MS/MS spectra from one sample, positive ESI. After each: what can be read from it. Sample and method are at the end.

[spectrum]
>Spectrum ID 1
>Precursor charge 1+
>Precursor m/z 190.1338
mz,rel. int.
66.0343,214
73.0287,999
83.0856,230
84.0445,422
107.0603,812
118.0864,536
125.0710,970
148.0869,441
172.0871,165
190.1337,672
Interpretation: Best ion formula, uncertain: C10H21OS+. What was isolated is the M+1 isotope of that ion. Elutes at 5.6 min.

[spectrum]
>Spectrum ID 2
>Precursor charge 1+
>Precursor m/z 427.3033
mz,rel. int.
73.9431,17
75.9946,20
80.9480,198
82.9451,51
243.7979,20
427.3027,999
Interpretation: Best ion formula, uncertain: C22H44NaO6+. This ion alone may not settle the call. Elutes at 5.6 min.

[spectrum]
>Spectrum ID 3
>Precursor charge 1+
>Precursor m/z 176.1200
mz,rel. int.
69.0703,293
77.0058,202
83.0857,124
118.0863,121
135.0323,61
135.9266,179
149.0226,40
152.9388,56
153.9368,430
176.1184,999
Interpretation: Ion C10H14N3+, likely [M+H]+ of C10H13N3; structure open. Elutes at 5.6 min.

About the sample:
Instrument: Q Exactive
Method: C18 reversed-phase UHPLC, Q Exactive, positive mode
Run type: blank
Project: EMP 500 Metabolomics
Tags: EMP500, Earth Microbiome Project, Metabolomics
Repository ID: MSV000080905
